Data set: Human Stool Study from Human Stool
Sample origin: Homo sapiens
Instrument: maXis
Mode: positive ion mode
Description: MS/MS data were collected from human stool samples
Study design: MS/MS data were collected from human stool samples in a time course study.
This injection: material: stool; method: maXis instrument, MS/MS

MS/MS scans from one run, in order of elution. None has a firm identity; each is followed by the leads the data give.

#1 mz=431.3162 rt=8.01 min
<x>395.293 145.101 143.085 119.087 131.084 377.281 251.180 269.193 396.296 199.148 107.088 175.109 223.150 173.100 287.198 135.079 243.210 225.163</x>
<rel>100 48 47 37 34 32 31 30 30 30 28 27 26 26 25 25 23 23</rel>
Tentative composition C27H43O4+. Confidence 0.85.
Fragment ions: m/z 119.087 C9H11+; m/z 131.084 C10H11+; m/z 135.079 C9H11O+; m/z 143.085 C11H11+; m/z 145.101 C11H13+; m/z 199.148 C15H19+; m/z 223.150 C17H19+; m/z 225.163 C17H21+; m/z 243.210 C18H27+; m/z 269.193 C19H25O+; m/z 287.198 C19H27O2+; m/z 377.281 C27H37O+ (loss of 3 H2O); m/z 395.293 C27H39O2+ (loss of 2 H2O)

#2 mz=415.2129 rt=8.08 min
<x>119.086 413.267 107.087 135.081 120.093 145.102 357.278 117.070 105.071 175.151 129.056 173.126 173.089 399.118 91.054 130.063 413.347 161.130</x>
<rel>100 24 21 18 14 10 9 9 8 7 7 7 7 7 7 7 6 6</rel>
Tentative composition C24H31O6+. Confidence 0.80.
Fragment ions: m/z 91.054 C7H7+; m/z 105.071 C8H9+; m/z 107.087 C8H11+; m/z 117.070 C9H9+; m/z 119.086 C9H11+; m/z 129.056 C6H9O3+; m/z 135.081 C9H11O+; m/z 145.102 C11H13+
Chance of each structure: Dimethyldibenzylidene sorbitol, Cc1ccc(C2OC3COC(c4ccc(C)c(C)c4)OC3C(C(O)CO)O2)cc1C as [M+H]+: 0.10; COCC(Cc1ccc(OC)c(OC)c1)C(COC)Cc1cc(OC)c2c(c1)OCO2 as [M+H-H2O]+: 0.10; something else: 0.80

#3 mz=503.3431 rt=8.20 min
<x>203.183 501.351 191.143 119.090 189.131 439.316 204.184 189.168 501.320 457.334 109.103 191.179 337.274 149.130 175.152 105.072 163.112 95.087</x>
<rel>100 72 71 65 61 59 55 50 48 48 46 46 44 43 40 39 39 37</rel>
Neutral losses: CH2O2 to 457.334. Small ions: 109.103 C8H13+, 95.087 C7H11+. Formula: undetermined. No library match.
